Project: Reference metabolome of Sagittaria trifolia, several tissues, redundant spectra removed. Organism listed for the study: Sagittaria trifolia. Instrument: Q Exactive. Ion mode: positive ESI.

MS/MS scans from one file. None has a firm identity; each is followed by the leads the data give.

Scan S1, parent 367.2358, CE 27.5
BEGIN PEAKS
55.055 = 1 = C4H7+
67.055 = 2 = C5H7+
69.071 = 1 = C5H9+
79.055 = 2 = C6H7+
81.070 = 2 = C6H9+
91.055 = 1 = C7H7+
93.070 = 1 = C7H9+
95.086 = 1 = C7H11+
105.070 = 1 = C8H9+
107.086 = 1 = C8H11+
109.065 = 1 = C7H9O+
109.102 = 1 = C8H13+
119.086 = 1 = C9H11+
133.101 = 1 = C10H13+
275.200 = 1 = C16H28NaO2+ loss of C5H4N2
293.210 = 2
305.211 = 1 = C20H28NNa+•
367.236 = 100 = C21H32N2NaO2+ (precursor)
END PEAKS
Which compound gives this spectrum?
Tentative composition C21H32N2NaO2+.

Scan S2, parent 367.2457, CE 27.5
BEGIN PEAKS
65.962 = 1
69.040 = 1
79.055 = 1 = C6H7+
81.071 = 1 = C6H9+
93.071 = 1 = C7H9+
119.086 = 1 = C9H11+
125.972 = 1
131.086 = 1 = C10H11+
145.103 = 1
161.972 = 1
173.133 = 2 = C13H17+ loss of C6H19NaO5
195.099 = 2 = C9H16NaO3+ loss of C10H20O2
333.208 = 1
367.246 = 100 = C19H36NaO5+ (precursor)
END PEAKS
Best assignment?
Tentative composition C19H36NaO5+. Class: Fatty Acyls.

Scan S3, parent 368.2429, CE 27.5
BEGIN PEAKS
55.055 = 22 = C4H7+
60.045 = 23 = C2H6NO+
67.055 = 26 = C5H7+
69.071 = 13 = C5H9+
79.055 = 23 = C6H7+
81.071 = 28 = C6H9+
83.086 = 14 = C6H11+
86.097 = 27 = C5H12N+
91.055 = 15 = C7H7+
93.070 = 27 = C7H9+
97.102 = 18 = C7H13+
107.086 = 15 = C8H11+
112.076 = 28 = C6H10NO+
128.107 = 25 = C7H14NO+
189.112 = 14 = C9H17O4+ loss of C11H17NO
276.204 = 15
350.233 = 22 = C20H32NO4+ loss of H2O
368.244 = 100 = C20H34NO5+ (precursor)
END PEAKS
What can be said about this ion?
Tentative composition C20H34NO5+.

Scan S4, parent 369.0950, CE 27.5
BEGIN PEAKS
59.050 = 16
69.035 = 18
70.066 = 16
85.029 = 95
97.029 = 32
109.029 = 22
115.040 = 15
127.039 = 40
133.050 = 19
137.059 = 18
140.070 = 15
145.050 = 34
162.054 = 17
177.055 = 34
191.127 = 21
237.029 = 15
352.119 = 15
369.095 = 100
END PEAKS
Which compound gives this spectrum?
Fragments with one fitting formula: 145.050 C6H9O4+, 127.039 C6H7O3+, 109.029 C6H5O2+, 97.029 C5H5O2+, 85.029 C4H5O2+.

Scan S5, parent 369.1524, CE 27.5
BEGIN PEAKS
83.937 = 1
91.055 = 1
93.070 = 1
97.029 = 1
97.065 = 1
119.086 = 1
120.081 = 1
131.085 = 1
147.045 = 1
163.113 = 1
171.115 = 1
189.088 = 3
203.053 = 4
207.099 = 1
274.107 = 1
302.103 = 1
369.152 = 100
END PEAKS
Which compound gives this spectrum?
Precursor loses C6H10O5 to 207.099, C6H12O6 to 189.088. Fragments with one fitting formula: 131.085 C10H11+, 120.081 C8H10N+, 119.086 C9H11+, 97.065 C6H9O+, 97.029 C5H5O2+, 93.070 C7H9+, 91.055 C7H7+. Often a marker: 120.081 (phenylalanine immonium); isomers are possible.

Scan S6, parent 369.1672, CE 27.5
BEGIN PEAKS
57.034 = 1 = C3H5O+
59.050 = 1 = C3H7O+
67.055 = 1 = C5H7+
69.071 = 1 = C5H9+
81.071 = 1 = C6H9+
86.953 = 1
91.055 = 1 = C7H7+
95.086 = 2 = C7H11+
98.976 = 1
101.060 = 2 = C5H9O2+
116.987 = 1
129.844 = 1
147.118 = 1 = C11H15+
257.175 = 2
314.676 = 1
369.167 = 100 = C20H26NaO5+ (precursor)
END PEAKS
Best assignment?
Tentative composition C20H26NaO5+.

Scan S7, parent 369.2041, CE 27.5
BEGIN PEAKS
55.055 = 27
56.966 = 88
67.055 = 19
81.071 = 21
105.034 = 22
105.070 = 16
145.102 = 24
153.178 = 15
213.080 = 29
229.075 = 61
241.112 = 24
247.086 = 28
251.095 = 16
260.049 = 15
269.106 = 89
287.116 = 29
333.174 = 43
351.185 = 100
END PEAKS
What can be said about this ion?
Fragments with one fitting formula: 145.102 C11H13+, 105.070 C8H9+.

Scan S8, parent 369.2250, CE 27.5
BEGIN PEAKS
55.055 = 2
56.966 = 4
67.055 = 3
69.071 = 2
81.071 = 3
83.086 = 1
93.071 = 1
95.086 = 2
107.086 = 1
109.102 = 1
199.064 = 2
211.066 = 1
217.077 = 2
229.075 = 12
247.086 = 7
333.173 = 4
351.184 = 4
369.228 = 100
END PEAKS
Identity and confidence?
Fragments with one fitting formula: 81.071 C6H9+.

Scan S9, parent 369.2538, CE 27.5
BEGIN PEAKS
86.097 = 40 = C5H12N+
89.039 = 11 = C7H5+
115.055 = 33 = C9H7+
143.049 = 100 = C10H7O+
210.185 = 6 = C13H24NO+ loss of C10H9NO
227.212 = 7 = C13H27N2O+ loss of C10H6O
228.138 = 11 = C15H18NO+ loss of C8H15NO
245.165 = 31 = C15H21N2O+ loss of C8H12O
369.253 = 29 = C23H33N2O2+ (precursor)
END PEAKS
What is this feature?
C23H33N2O2+; most likely C23H32N2O2 as [M+H]+. No structure assigned.

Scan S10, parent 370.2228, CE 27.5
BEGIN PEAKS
67.055 = 13 = C5H7+
69.071 = 47 = C5H9+
71.050 = 14 = C4H7O+
79.055 = 14 = C6H7+
81.071 = 65 = C6H9+
83.086 = 14 = C6H11+
85.065 = 36 = C5H9O+
93.071 = 32 = C7H9+
95.086 = 66 = C7H11+
107.086 = 29 = C8H11+
109.102 = 28 = C8H13+
113.096 = 14 = C7H13O+
121.101 = 82 = C9H13+
137.132 = 15 = C10H17+
177.164 = 100 = C13H21+ loss of C6H11NO6
195.174 = 11 = C13H23O+ loss of C6H9NO5
223.169 = 20 = C14H23O2+ loss of C5H9NO4
241.180 = 67 = C14H25O3+ loss of C5H7NO3
END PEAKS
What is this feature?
Tentative composition C19H32NO6+.

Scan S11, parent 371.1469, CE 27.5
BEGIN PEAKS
67.055 = 54 = C5H7+
85.029 = 67 = C4H5O2+
93.070 = 41 = C7H9+
97.029 = 44 = C5H5O2+
98.985 = 30
101.060 = 53 = C5H9O2+
121.065 = 38 = C8H9O+
129.055 = 51 = C6H9O3+
137.060 = 35 = C8H9O2+
145.028 = 43 = C9H5O2+
149.060 = 33 = C9H9O2+
167.070 = 93 = C9H11O3+
177.053 = 39 = C8H10NaO3+ loss of C11H14O3
181.086 = 51 = C10H13O3+ loss of C9H11NaO3
193.086 = 100 = C11H13O3+ loss of C8H11NaO3
209.080 = 42
230.147 = 43
310.112 = 36
END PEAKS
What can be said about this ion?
Tentative composition C19H24NaO6+.

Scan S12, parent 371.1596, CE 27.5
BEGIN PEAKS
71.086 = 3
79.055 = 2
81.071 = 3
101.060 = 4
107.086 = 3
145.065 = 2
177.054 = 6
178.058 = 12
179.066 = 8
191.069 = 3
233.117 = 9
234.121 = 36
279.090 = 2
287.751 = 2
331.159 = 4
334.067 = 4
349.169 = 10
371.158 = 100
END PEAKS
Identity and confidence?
Fragments with one fitting formula: 107.086 C8H11+, 101.060 C5H9O2+, 71.086 C5H11+. Candidate ion formulas, none certain: C20H23N2O5+, score 0.20.

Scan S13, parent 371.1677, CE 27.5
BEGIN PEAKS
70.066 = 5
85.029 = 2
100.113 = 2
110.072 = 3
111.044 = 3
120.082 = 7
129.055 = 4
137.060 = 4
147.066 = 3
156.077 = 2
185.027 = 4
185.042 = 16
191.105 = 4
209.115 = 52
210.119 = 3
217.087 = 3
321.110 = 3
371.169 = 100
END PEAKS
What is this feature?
Precursor loses C6H10O5 to 209.115. Fragments with one fitting formula: 147.066 C6H11O4+, 137.060 C8H9O2+, 129.055 C6H9O3+, 111.044 C6H7O2+, 110.072 C5H8N3+.

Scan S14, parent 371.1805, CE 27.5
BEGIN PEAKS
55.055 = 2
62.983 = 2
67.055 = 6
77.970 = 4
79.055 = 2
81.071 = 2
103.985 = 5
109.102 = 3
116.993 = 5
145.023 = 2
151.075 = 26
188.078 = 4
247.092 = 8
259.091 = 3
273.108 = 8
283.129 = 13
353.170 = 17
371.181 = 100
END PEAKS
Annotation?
Precursor loses H2O to 353.170. Fragments with one fitting formula: 109.102 C8H13+.

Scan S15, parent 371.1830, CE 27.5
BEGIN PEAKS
55.055 = 1 = C4H7+
58.048 = 1
67.055 = 1 = C5H7+
79.055 = 1 = C6H7+
81.071 = 1 = C6H9+
95.086 = 1 = C7H11+
129.055 = 2 = C6H9O3+
271.712 = 1
284.335 = 1
356.024 = 1
371.183 = 100 = C20H28NaO5+ (precursor)
END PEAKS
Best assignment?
Tentative composition C20H28NaO5+.

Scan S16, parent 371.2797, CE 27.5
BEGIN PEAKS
55.055 = 44 = C4H7+
67.055 = 98 = C5H7+
69.071 = 52 = C5H9+
71.086 = 35 = C5H11+
79.055 = 42 = C6H7+
81.071 = 100 = C6H9+
83.086 = 25 = C6H11+
93.071 = 45 = C7H9+
95.086 = 79 = C7H11+
97.102 = 27 = C7H13+
99.081 = 30 = C6H11O+
107.086 = 39 = C8H11+
109.102 = 54 = C8H13+
135.117 = 32 = C10H15+
147.117 = 24 = C11H15+
261.222 = 34 = C18H29O+ loss of C3H10O4
279.232 = 85 = C18H31O2+ loss of C3H8O3
353.269 = 94 = C21H37O4+ loss of H2O
END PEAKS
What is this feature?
C21H39O5+; most likely C21H38O5 as [M+H]+. No structure assigned.

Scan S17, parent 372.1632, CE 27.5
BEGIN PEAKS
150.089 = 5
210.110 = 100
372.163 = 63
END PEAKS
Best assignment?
Precursor loses C6H10O5 to 210.110. Candidate ion formulas, none certain: C15H27NNaO8+, score 0.54. If right, neutral C15H27NO8, [M+Na]+. Assuming C15H27NNaO8+: peaks explained: 210.110 C9H17NNaO3+, 150.089 C7H13NNaO+.

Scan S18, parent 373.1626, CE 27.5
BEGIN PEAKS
69.034 = 75 = C4H5O+
71.050 = 38 = C4H7O+
81.034 = 52 = C5H5O+
81.070 = 53 = C6H9+
105.070 = 52 = C8H9+
109.029 = 53 = C6H5O2+
119.086 = 29 = C9H11+
121.101 = 32 = C9H13+
127.039 = 68 = C6H7O3+
130.066 = 29
131.050 = 29 = C9H7O+
133.101 = 62 = C10H13+
135.080 = 29 = C9H11O+
137.059 = 32 = C8H9O2+
163.075 = 40 = C10H11O2+
167.070 = 100 = C9H11O3+
179.107 = 41 = C11H15O2+ loss of C8H11NaO4
201.054 = 62 = C12H9O3+ loss of C7H17NaO3
END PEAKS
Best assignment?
Tentative composition C19H26NaO6+.

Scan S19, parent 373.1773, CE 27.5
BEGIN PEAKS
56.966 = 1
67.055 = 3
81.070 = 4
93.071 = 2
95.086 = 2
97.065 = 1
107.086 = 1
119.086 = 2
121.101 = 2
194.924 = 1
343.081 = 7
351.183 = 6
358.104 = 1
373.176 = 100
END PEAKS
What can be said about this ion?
Fragments with one fitting formula: 121.101 C9H13+, 119.086 C9H11+, 107.086 C8H11+, 97.065 C6H9O+, 95.086 C7H11+, 93.071 C7H9+, 81.070 C6H9+.

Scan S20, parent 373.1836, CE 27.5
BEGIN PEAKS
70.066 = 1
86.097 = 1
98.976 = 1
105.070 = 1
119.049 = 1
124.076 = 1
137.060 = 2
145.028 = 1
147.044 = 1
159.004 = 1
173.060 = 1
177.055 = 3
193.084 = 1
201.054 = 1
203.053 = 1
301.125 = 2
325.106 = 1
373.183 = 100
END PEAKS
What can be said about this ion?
Fragments with one fitting formula: 124.076 C7H10NO+, 105.070 C8H9+, 86.097 C5H12N+, 70.066 C4H8N+. Often a marker: 86.097 (leucine or isoleucine immonium), 70.066 (proline immonium); isomers are possible.

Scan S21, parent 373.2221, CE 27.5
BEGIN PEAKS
55.055 = 10 = C4H7+
67.055 = 16 = C5H7+
69.071 = 16 = C5H9+
81.071 = 19 = C6H9+
95.086 = 31 = C7H11+
107.086 = 25 = C8H11+
109.102 = 100 = C8H13+
119.086 = 31 = C9H11+
121.102 = 14 = C9H13+
123.081 = 13 = C8H11O+
133.101 = 23 = C10H13+
135.117 = 82 = C10H15+
137.096 = 19 = C9H13O+
151.112 = 14 = C10H15O+
151.148 = 11 = C11H19+
175.148 = 45 = C13H19+ loss of C6H14O7
193.159 = 48 = C13H21O+ loss of C6H12O6
211.170 = 86 = C13H23O2+ loss of C6H10O5
END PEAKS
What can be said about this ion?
C19H33O7+; most likely C19H32O7 as [M+H]+. No structure assigned. Class: Fatty Acyls.
Ranked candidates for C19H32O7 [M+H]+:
  CC1=CC(=O)CC(C)(C)C1CCC(C)OC1OC(CO)C(O)C(O)C1O: 0.12
  not listed: 0.88

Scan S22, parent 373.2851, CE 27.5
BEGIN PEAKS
57.071 = 8 = C4H9+
69.071 = 4 = C5H9+
70.066 = 6 = C4H8N+
86.097 = 60 = C5H12N+
88.076 = 8 = C4H10NO+
91.055 = 21 = C7H7+
102.092 = 5 = C5H12NO+
115.055 = 16 = C9H7+
117.070 = 27 = C9H9+
145.065 = 100 = C10H9O+
212.201 = 6 = C13H26NO+ loss of C10H11NO
229.227 = 7 = C13H29N2O+ loss of C10H8O
230.154 = 17 = C15H20NO+ loss of C8H17NO
247.180 = 51 = C15H23N2O+ loss of C8H14O
312.326 = 17
373.285 = 33 = C23H37N2O2+ (precursor)
END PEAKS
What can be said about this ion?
C23H37N2O2+; most likely C23H36N2O2 as [M+H]+. No structure assigned.

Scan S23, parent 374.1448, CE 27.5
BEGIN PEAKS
69.034 = 14 = C4H5O+
81.034 = 11 = C5H5O+
85.029 = 45 = C4H5O2+
87.008 = 19 = C3H3O3+
91.055 = 100 = C7H7+
97.029 = 13 = C5H5O2+
99.045 = 7 = C5H7O2+
105.019 = 27 = C3H5O4+
109.029 = 14 = C6H5O2+
127.039 = 32 = C6H7O3+
145.050 = 16 = C6H9O4+
159.029 = 7 = C6H7O5+
231.050 = 9 = C9H11O7+ loss of C7H13NO2
END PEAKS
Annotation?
[M+NH4]+ of C16H20O9; a weak lead is O=C(O)CC(=O)OCC1OC(OCc2ccccc2)C(O)C(O)C1O or something close to it. Class: Organooxygen compounds.
Ranked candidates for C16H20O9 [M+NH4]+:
  O=C(O)CC(=O)OCC1OC(OCc2ccccc2)C(O)C(O)C1O: 0.56
  not listed: 0.44

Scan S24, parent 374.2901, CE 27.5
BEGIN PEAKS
55.055 = 32 = C4H7+
67.055 = 85 = C5H7+
69.071 = 42 = C5H9+
71.050 = 50 = C4H7O+
79.055 = 57 = C6H7+
81.071 = 100 = C6H9+
91.055 = 44 = C7H7+
93.070 = 68 = C7H9+
95.086 = 44 = C7H11+
105.070 = 30 = C8H9+
107.086 = 43 = C8H11+
109.102 = 42 = C8H13+
119.086 = 37 = C9H11+
121.102 = 34 = C9H13+
173.118 = 34 = C9H17O3+
275.201 = 29 = C18H27O2+ loss of C2H13NO3
333.173 = 36
351.184 = 86
END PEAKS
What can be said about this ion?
C20H40NO5+; most likely C20H36O5 as [M+NH4]+. No structure assigned.

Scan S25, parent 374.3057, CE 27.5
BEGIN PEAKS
57.071 = 5 = C4H9+
69.071 = 14 = C5H9+
70.066 = 10 = C4H8N+
71.086 = 5 = C5H11+
84.081 = 38 = C5H10N+
86.097 = 100 = C5H12N+
88.076 = 12 = C4H10NO+
95.050 = 4 = C6H7O+
95.086 = 5 = C7H11+
102.092 = 8 = C5H12NO+
109.065 = 7 = C7H9O+
112.076 = 16 = C6H10NO+
154.123 = 6 = C9H16NO+
165.128 = 28 = C11H17O+
222.186 = 4 = C14H24NO+ loss of C10H16O
276.232 = 12 = C18H30NO+ loss of C6H10O
312.326 = 22
374.306 = 38 = C24H40NO2+ (precursor)
END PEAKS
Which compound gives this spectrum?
Tentative composition C24H40NO2+.
